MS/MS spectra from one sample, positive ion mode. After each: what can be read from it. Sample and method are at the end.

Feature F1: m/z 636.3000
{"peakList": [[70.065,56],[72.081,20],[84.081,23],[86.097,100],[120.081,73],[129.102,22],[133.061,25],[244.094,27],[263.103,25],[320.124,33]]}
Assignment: Small ions: 120.081 C8H10N+, 86.097 C5H12N+, 84.081 C5H10N+, 72.081 C4H10N+, 70.065 C4H8N+. Often a marker: 120.081 (phenylalanine immonium), 86.097 (leucine or isoleucine immonium), 84.081 (lysine or pipecolate immonium); isomers are possible. tR 138 s.

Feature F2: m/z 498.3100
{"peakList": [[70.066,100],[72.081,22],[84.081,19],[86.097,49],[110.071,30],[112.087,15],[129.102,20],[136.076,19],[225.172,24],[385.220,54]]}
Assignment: Small ions: 136.076 C8H10NO+, 112.087 C5H10N3+, 110.071 C5H8N3+, 86.097 C5H12N+, 84.081 C5H10N+, 72.081 C4H10N+, 70.066 C4H8N+. Often a marker: 136.076 (tyrosine immonium), 110.071 (histidine immonium), 86.097 (leucine or isoleucine immonium); isomers are possible. tR 140 s.

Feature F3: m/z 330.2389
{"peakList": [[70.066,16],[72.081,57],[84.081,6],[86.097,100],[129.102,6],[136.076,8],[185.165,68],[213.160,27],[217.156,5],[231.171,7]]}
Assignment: Likely formula C16H31N3O4 ([M+H]+, ion C16H32N3O4+). Class: Polypeptides. tR 140 s.
Candidates for C16H31N3O4 [M+H]+, with the chance of each: Leu-Val-Val, CC(C)CC(N)C(=O)NC(C(=O)NC(C(=O)O)C(C)C)C(C)C 0.11; Ile-Val-Val, CCC(C)C(N)C(=O)NC(C(=O)NC(C(=O)O)C(C)C)C(C)C 0.05; Val-Ile-Val, CCC(C)C(NC(=O)C(N)C(C)C)C(=O)NC(C(=O)O)C(C)C 0.05; Val-Leu-Val, CC(C)CC(NC(=O)C(N)C(C)C)C(=O)NC(C(=O)O)C(C)C 0.03; something else 0.76
Assigned peaks: 231.171 = C11H23N2O3+ (C5H9NO lost); 217.156 = C10H21N2O3+; 213.160 = C11H21N2O2+; 185.165 = C10H21N2O+; 136.076 = C8H10NO+; 86.097 = C5H12N+; 84.081 = C5H10N+; 72.081 = C4H10N+; 70.066 = C4H8N+

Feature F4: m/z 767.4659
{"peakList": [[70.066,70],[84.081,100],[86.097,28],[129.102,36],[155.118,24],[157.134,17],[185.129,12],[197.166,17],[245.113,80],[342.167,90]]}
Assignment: Likely formula C36H62N8O10 ([M+H]+, ion C36H63N8O10+). tR 141 s.
Assigned peaks: 245.113 = C10H17N2O5+; 197.166 = C11H21N2O+; 185.129 = C9H17N2O2+; 157.134 = C8H17N2O+; 155.118 = C8H15N2O+; 86.097 = C5H12N+; 84.081 = C5H10N+; 70.066 = C4H8N+

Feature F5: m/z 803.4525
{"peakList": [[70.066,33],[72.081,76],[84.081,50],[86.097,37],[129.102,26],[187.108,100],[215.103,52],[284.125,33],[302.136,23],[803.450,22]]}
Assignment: Small ions: 86.097 C5H12N+, 84.081 C5H10N+, 72.081 C4H10N+, 70.066 C4H8N+. Often a marker: 86.097 (leucine or isoleucine immonium), 84.081 (lysine or pipecolate immonium), 70.066 (proline immonium); isomers are possible. tR 142 s.

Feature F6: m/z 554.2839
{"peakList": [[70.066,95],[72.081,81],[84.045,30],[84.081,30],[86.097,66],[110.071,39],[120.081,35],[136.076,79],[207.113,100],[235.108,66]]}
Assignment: Best ion formula, uncertain: C25H40N5O9+. tR 142 s.
Assigned peaks: 235.108 = C12H15N2O3+; 207.113 = C11H15N2O2+; 136.076 = C8H10NO+; 120.081 = C8H10N+; 110.071 = C5H8N3+; 86.097 = C5H12N+; 84.081 = C5H10N+; 84.045 = C4H6NO+; 72.081 = C4H10N+; 70.066 = C4H8N+

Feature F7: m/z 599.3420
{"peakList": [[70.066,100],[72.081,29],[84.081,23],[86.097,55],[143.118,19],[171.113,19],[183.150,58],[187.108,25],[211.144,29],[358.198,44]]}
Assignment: Best ion formula, uncertain: C27H47N6O9+. tR 143 s.
Assigned peaks: 358.198 = C16H28N3O6+; 211.144 = C11H19N2O2+; 187.108 = C8H15N2O3+; 183.150 = C10H19N2O+; 171.113 = C8H15N2O2+; 143.118 = C7H15N2O+; 86.097 = C5H12N+; 84.081 = C5H10N+; 72.081 = C4H10N+; 70.066 = C4H8N+

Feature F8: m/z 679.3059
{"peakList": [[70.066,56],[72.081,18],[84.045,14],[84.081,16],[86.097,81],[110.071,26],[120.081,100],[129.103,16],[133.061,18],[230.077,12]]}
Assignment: Small ions: 120.081 C8H10N+, 110.071 C5H8N3+, 86.097 C5H12N+, 84.081 C5H10N+, 84.045 C4H6NO+, 72.081 C4H10N+, 70.066 C4H8N+. Often a marker: 120.081 (phenylalanine immonium), 110.071 (histidine immonium), 86.097 (leucine or isoleucine immonium); isomers are possible. tR 143 s.

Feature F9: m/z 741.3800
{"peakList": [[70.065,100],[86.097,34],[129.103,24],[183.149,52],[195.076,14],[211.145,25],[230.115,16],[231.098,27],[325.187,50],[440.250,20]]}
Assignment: Likely formula C32H52N8O12 ([M+H]+, ion C32H53N8O12+). tR 143 s.
Candidates for C32H52N8O12 [M+H]+, with the chance of each: CC(C)CC(NC(=O)C1CCCN1C(=O)C(C)NC(=O)C(CCC(=O)O)NC(=O)C(N)C(C)O)C(=O)NC(CC(N)=O)C(=O)N1CCCC1C(=O)O (in silico) 0.12; something else 0.88
Assigned peaks: 231.098 = C9H15N2O5+; 211.145 = C11H19N2O2+; 195.076 = C9H11N2O3+; 183.149 = C10H19N2O+; 86.097 = C5H12N+; 70.065 = C4H8N+

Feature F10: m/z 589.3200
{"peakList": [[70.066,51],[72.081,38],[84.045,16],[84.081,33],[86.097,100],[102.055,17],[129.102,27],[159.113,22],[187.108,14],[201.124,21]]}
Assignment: Ranked ion formulas (unconfirmed): C25H45N6O10+ (score 0.23, explains 100%). Small ions: 159.113 C7H15N2O2+, 102.055 C4H8NO2+, 86.097 C5H12N+, 84.081 C5H10N+, 84.045 C4H6NO+, 72.081 C4H10N+, 70.066 C4H8N+. Often a marker: 86.097 (leucine or isoleucine immonium), 84.081 (lysine or pipecolate immonium), 84.045 (glutamate or glutamine fragment); isomers are possible. tR 143 s.

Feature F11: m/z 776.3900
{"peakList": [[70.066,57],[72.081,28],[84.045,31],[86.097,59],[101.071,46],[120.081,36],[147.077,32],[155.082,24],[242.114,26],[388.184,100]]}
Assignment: Small ions: 155.082 C7H11N2O2+, 147.077 C5H11N2O3+, 120.081 C8H10N+, 101.071 C4H9N2O+, 86.097 C5H12N+, 84.045 C4H6NO+, 72.081 C4H10N+, 70.066 C4H8N+. Often a marker: 120.081 (phenylalanine immonium), 86.097 (leucine or isoleucine immonium), 84.045 (glutamate or glutamine fragment); isomers are possible. tR 144 s.

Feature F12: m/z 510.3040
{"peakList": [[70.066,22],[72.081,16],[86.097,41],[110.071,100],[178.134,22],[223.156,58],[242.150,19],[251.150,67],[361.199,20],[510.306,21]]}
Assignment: Likely formula C23H39N7O6 ([M+H]+, ion C23H40N7O6+). tR 144 s.
Assigned peaks: 510.306 = C23H40N7O6+ (precursor); 361.199 = C17H25N6O3+; 251.150 = C12H19N4O2+; 242.150 = C11H20N3O3+; 223.156 = C11H19N4O+; 178.134 = C10H16N3+; 110.071 = C5H8N3+; 86.097 = C5H12N+; 72.081 = C4H10N+; 70.066 = C4H8N+

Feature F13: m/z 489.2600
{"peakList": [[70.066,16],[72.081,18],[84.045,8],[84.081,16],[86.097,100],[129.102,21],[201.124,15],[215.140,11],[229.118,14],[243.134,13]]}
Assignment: Ranked ion formulas (unconfirmed): C26H37N2O7+ (score 0.64, explains 90%). Assuming C26H37N2O7+: peaks explained: 243.134 C11H19N2O4+, 229.118 C10H17N2O4+, 215.140 C10H19N2O3+, 201.124 C9H17N2O3+, 86.097 C5H12N+, 84.081 C5H10N+, 84.045 C4H6NO+, 72.081 C4H10N+, 70.066 C4H8N+. tR 144 s.

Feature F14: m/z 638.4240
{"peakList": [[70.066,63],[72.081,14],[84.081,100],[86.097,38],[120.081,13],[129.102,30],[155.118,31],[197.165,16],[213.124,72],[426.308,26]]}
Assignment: Likely formula C31H55N7O7 ([M+H]+, ion C31H56N7O7+). Class: Polypeptides. tR 145 s.
Assigned peaks: 426.308 = C21H40N5O4+; 213.124 = C10H17N2O3+; 197.165 = C11H21N2O+; 155.118 = C8H15N2O+; 120.081 = C8H10N+; 86.097 = C5H12N+; 84.081 = C5H10N+; 72.081 = C4H10N+; 70.066 = C4H8N+

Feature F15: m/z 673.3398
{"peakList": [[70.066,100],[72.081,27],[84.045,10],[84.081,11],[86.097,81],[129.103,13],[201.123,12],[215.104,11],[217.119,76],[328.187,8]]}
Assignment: Best ion formula, uncertain: C29H49N6O12+. tR 146 s.
Assigned peaks: 328.187 = C15H26N3O5+; 217.119 = C9H17N2O4+; 201.123 = C9H17N2O3+; 86.097 = C5H12N+; 84.081 = C5H10N+; 84.045 = C4H6NO+; 72.081 = C4H10N+; 70.066 = C4H8N+

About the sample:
Organism or sample type: Mus musculus
Mass spectrometer: Q Exactive
Preparation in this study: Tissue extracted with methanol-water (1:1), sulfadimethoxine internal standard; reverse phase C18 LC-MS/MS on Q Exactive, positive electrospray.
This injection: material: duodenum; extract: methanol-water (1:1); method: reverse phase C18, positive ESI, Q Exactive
Data set: ABX 3D Mouse Plates 1-16
